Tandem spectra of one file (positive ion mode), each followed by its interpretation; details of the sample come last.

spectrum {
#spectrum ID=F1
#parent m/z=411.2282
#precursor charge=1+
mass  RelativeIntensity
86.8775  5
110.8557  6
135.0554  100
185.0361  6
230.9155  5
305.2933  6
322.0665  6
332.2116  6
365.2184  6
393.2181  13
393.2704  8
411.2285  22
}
Best ion formula, uncertain: C24H31N2O4+. This scan alone may not settle the call. Confidence 0.54. Eluted at 4152 s.
Peak formulas, by exact mass: m/z 411.2285 C24H31N2O4+ (precursor) | m/z 393.2181 C24H29N2O3+ (loss of H2O) | m/z 135.0554 C7H7N2O+

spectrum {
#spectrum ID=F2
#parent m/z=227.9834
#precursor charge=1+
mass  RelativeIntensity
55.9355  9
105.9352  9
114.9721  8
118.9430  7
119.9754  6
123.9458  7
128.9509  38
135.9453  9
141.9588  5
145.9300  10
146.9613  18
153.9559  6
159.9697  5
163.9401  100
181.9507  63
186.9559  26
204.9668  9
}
Likely inorganic or metal-containing ion. Confidence 0.80. Eluted at 4003 s.

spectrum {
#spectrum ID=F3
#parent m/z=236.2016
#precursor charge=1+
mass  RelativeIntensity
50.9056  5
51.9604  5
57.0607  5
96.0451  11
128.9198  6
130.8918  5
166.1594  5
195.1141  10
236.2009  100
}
Best ion formula, uncertain: C15H26NO+. Eluted at 3972 s.

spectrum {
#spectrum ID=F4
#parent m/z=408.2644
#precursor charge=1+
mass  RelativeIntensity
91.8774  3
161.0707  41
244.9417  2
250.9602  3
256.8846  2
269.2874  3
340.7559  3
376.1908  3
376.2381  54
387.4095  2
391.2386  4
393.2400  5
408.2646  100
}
Best ion formula, uncertain: C25H34N3O2+. This scan alone may not settle the call. Confidence 0.78. Eluted at 4037 s.
Structure candidates for C25H33N3O2 [M+H]+, most likely first: Premarineosin A, COC1=CC(c2ccc[nH]2)=NC12OC(C)CC1CCCCCCCc3ccc([nH]3)C12: 0.27 | COC1=CC(c2ccc[nH]2)=NC1=Cc1ccc(CCCCCCCCCC(C)=O)[nH]1: 0.05 | something else: 0.68
Peak formulas, by exact mass: m/z 408.2646 C25H34N3O2+ (precursor) | m/z 391.2386 C25H31N2O2+ (loss of NH3) | m/z 376.2381 C24H30N3O+ (loss of CH4O) | m/z 161.0707 C9H9N2O+

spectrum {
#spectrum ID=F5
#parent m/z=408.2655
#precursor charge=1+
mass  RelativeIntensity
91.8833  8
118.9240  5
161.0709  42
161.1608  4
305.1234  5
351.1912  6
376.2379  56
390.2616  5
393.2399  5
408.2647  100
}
C25H34N3O2+; most likely C25H33N3O2 as [M+H]+. No structure assigned. This scan alone may not settle the call. Confidence 0.71. Eluted at 4194 s.
Structure candidates for C25H33N3O2 [M+H]+, most likely first: Premarineosin A, COC1=CC(c2ccc[nH]2)=NC12OC(C)CC1CCCCCCCc3ccc([nH]3)C12: 0.27 | COC1=CC(c2ccc[nH]2)=NC1=Cc1ccc(CCCCCCCCCC(C)=O)[nH]1: 0.05 | something else: 0.68
Peak formulas, by exact mass: m/z 408.2647 C25H34N3O2+ (precursor) | m/z 376.2379 C24H30N3O+ (loss of CH4O) | m/z 161.0709 C9H9N2O+

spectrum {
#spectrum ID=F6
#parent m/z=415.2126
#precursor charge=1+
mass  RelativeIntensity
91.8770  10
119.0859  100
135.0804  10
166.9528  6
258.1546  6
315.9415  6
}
Best ion formula, uncertain: C24H31O6+. Confidence 0.86. Eluted at 3973 s.
Structure candidates, most likely first: Dimethyldibenzylidene sorbitol, Cc1ccc(C2OC3COC(c4ccc(C)c(C)c4)OC3C(C(O)CO)O2)cc1C as [M+H]+: 0.28 | CCc1ccc(C2OC3COC(c4ccc(CC)cc4)OC3C(C(O)CO)O2)cc1 as [M+H]+: 0.14 | Schizandrin, COc1cc2c(c(OC)c1OC)-c1c(cc(OC)c(OC)c1OC)CC(C)(O)C(C)C2 as [M+H-H2O]+: 0.12 | something else: 0.46
Peak formulas, by exact mass: m/z 135.0804 C9H11O+ | m/z 119.0859 C9H11+

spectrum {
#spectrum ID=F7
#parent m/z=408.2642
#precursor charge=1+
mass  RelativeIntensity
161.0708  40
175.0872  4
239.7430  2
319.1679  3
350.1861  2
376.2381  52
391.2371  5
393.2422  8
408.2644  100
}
Precursor loses CH4O to 376.2381. By mass alone: 161.0708 C9H9N2O+. No formula scored well. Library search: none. Eluted at 4101 s.

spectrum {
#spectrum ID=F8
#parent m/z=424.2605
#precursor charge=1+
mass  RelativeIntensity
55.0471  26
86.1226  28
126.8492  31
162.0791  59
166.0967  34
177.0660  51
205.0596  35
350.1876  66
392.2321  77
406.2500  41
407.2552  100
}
Composition C25H34N3O3+; not identified further. Eluted at 4159 s.

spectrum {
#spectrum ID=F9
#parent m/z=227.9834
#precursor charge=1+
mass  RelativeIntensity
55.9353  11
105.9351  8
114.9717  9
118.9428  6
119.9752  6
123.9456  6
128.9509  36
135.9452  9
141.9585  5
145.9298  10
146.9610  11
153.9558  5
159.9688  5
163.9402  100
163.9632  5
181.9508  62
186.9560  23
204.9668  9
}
Likely inorganic or metal-containing ion. Confidence 0.80. Eluted at 3910 s.

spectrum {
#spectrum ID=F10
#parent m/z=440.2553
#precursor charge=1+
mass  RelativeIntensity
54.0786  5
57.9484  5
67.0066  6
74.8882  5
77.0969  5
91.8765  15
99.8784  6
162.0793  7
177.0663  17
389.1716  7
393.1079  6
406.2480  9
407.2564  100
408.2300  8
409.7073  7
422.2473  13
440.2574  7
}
Formula candidates: C25H34N3O4+ (score 0.32, explains 32%). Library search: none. Eluted at 4156 s.

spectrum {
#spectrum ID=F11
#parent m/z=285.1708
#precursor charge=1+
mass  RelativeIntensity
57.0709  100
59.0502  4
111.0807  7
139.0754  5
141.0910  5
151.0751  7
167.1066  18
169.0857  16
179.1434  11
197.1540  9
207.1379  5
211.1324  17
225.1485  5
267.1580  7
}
C15H25O5+; most likely C15H24O5 as [M+H]+. No structure assigned. Confidence 0.86. Eluted at 4022 s.
Peak formulas, by exact mass: m/z 225.1485 C13H21O3+ (loss of C2H4O2) | m/z 211.1324 C12H19O3+ (loss of C3H6O2) | m/z 207.1379 C13H19O2+ (loss of C2H6O3) | m/z 197.1540 C12H21O2+ (loss of C3H4O3) | m/z 179.1434 C12H19O+ | m/z 169.0857 C9H13O3+ | m/z 167.1066 C10H15O2+ | m/z 151.0751 C9H11O2+ | m/z 141.0910 C8H13O2+ | m/z 139.0754 C8H11O2+ | m/z 111.0807 C7H11O+ | m/z 59.0502 C3H7O+ | m/z 57.0709 C4H9+

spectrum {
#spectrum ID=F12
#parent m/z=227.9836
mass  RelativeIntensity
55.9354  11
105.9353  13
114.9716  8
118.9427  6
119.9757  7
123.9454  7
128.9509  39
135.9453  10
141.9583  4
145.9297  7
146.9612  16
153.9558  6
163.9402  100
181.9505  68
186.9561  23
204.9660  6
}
Likely inorganic or metal-containing ion. Confidence 0.80. Eluted at 4199 s.

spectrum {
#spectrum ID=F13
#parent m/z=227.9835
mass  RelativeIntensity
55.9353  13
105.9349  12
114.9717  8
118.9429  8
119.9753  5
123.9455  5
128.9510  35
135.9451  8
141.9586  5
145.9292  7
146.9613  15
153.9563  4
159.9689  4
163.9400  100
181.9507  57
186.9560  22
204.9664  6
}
Likely inorganic or metal-containing ion. Confidence 0.80. Eluted at 4178 s.

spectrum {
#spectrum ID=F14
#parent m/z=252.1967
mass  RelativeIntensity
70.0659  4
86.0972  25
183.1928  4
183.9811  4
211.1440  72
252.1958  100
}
Composition C15H26NO2+; not identified further. This scan alone may not settle the call. Eluted at 4185 s.

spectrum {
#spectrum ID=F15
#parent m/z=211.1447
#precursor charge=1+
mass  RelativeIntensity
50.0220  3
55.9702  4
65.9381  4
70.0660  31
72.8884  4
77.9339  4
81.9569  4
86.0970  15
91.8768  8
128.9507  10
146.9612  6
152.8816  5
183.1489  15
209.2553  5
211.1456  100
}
[M+H]+ of C11H18N2O2; a weak lead is Cyclo(proline-leucine), CC(C)CC1NC(=O)C2CCCN2C1=O or something close to it. Likely class: Carboxylic acids and derivatives. Confidence 0.60. Eluted at 4001 s.
Structure candidates for C11H18N2O2 [M+H]+, most likely first: Cyclo(proline-leucine), CC(C)CC1NC(=O)C2CCCN2C1=O: 0.39 | CCCCC1NC(=O)C2CCCN2C1=O: 0.05 | something else: 0.56
Peak formulas, by exact mass: m/z 211.1456 C11H19N2O2+ (precursor) | m/z 183.1489 C10H19N2O+ (loss of CO) | m/z 86.0970 C5H12N+ | m/z 70.0660 C4H8N+

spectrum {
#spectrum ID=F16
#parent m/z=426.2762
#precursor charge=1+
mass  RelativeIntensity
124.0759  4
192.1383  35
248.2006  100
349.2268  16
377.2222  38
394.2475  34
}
C25H36N3O3+; most likely C25H35N3O3 as [M+H]+. No structure assigned. Confidence 0.89. Eluted at 4017 s.
Peak formulas, by exact mass: m/z 377.2222 C24H29N2O2+ (loss of CH7NO) | m/z 349.2268 C23H29N2O+ (loss of C2H7NO2) | m/z 248.2006 C16H26NO+ | m/z 192.1383 C12H18NO+ | m/z 124.0759 C7H10NO+

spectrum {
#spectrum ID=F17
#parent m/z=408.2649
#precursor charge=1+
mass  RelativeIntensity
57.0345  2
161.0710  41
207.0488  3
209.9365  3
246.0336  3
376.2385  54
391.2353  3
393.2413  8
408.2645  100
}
C25H34N3O2+; most likely C25H33N3O2 as [M+H]+. No structure assigned. This scan alone may not settle the call. Confidence 0.71. Eluted at 4157 s.
Structure candidates for C25H33N3O2 [M+H]+, most likely first: Premarineosin A, COC1=CC(c2ccc[nH]2)=NC12OC(C)CC1CCCCCCCc3ccc([nH]3)C12: 0.27 | COC1=CC(c2ccc[nH]2)=NC1=Cc1ccc(CCCCCCCCCC(C)=O)[nH]1: 0.05 | something else: 0.68
Peak formulas, by exact mass: m/z 408.2645 C25H34N3O2+ (precursor) | m/z 393.2413 C24H31N3O2+• | m/z 376.2385 C24H30N3O+ (loss of CH4O) | m/z 161.0710 C9H9N2O+ | m/z 57.0345 C3H5O+

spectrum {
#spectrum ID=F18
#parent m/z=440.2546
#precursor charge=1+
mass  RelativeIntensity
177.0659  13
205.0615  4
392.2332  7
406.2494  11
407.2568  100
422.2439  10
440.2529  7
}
Precursor loses H2O to 422.2439. Formula candidates: C25H34N3O4+ (score 0.27, explains 65%). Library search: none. Eluted at 4054 s.

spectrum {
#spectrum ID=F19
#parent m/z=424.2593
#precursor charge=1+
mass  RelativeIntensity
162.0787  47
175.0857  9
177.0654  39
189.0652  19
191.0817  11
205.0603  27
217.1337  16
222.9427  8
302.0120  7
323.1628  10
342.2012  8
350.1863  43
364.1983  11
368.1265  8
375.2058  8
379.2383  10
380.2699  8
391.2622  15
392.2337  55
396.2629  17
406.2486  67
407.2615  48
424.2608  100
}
Best ion formula, uncertain: C25H34N3O3+. This scan alone may not settle the call. Confidence 0.70. Eluted at 4078 s.
Peak formulas, by exact mass: m/z 424.2608 C25H34N3O3+ (precursor) | m/z 406.2486 C25H32N3O2+ (loss of H2O) | m/z 392.2337 C24H30N3O2+ (loss of CH4O) | m/z 380.2699 C24H34N3O+ (loss of CO2) | m/z 379.2383 C24H31N2O2+ (loss of CH3NO) | m/z 350.1863 C21H24N3O2+ (loss of C4H10O) | m/z 323.1628 C19H21N3O2+• | m/z 217.1337 C13H17N2O+ | m/z 205.0603 C10H9N2O3+ | m/z 191.0817 C10H11N2O2+ | m/z 189.0652 C10H9N2O2+ | m/z 177.0654 C9H9N2O2+ | m/z 162.0787 C9H10N2O+•

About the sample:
Species: Streptomyces coelicolor
Acquired on: Diones UltiMate 3000
Study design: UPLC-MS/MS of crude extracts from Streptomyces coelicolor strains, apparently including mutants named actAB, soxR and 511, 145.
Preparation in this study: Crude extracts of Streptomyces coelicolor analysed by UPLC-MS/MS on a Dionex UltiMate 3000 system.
Project: Streptomyces data August 2019
Keywords: Streptomyces
